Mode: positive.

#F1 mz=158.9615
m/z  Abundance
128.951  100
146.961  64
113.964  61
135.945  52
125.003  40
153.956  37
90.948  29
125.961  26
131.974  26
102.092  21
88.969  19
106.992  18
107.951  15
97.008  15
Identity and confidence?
Reads as inorganic or metal-containing ion. RT = 143 s

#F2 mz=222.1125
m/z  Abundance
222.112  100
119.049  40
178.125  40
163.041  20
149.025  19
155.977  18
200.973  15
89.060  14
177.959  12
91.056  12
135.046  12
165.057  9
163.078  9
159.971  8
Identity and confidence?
Best ion formula, uncertain: C12H16NO3+. RT = 144 s

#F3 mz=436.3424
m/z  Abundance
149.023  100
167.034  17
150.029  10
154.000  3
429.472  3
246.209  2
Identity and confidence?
Likely formula C26H42O4 ([M+NH4]+, ion C26H46NO4+). Likely class: Benzene and substituted derivatives. RT = 144 s.
Peak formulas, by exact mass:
  m/z 167.034 C8H7O4+
  m/z 149.023 C8H5O3+
Possible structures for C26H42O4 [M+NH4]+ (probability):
  Dinonyl phthalate, CCCCCCCCCOC(=O)c1ccccc1C(=O)OCCCCCCCCC 0.10
  dinonan-2-yl benzene-1,3-dicarboxylate, CCCCCCCC(C)OC(=O)c1cccc(C(=O)OC(C)CCCCCCC)c1 0.03
  Di(2,6-dimethyl-4-heptyl) phthalate, CC(C)CC(CC(C)C)OC(=O)c1ccccc1C(=O)OC(CC(C)C)CC(C)C 0.03
  other 0.84

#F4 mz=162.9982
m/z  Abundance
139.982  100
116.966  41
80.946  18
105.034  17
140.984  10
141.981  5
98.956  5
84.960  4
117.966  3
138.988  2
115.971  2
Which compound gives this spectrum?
Reads as inorganic or metal-containing ion. RT = 141 s

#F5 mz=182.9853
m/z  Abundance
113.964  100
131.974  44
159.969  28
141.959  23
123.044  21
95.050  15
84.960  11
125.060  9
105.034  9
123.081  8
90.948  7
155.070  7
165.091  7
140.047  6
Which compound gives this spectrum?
Reads as inorganic or metal-containing ion. This scan alone may not settle the call. RT = 144 s

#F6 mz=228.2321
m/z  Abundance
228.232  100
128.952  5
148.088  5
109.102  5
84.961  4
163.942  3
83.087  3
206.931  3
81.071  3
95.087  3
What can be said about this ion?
Best ion formula, uncertain: C14H30NO+. RT = 142 s

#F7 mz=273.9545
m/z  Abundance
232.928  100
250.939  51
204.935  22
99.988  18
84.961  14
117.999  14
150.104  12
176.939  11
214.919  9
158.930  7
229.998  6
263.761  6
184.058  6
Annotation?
Best ion formula, uncertain: C10H3Cl2N3NaO+. RT = 146 s

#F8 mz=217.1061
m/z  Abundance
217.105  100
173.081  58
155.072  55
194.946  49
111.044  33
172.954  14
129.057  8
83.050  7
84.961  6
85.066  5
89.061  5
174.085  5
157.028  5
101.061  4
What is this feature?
By mass alone: 89.061 C4H9O2+. RT = 145 s

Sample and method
Sample origin: Homo sapiens
MS platform: Q Exactive
Preparation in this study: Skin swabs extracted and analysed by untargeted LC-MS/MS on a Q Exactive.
Material: skin swab
Data set: MS Person Group 2
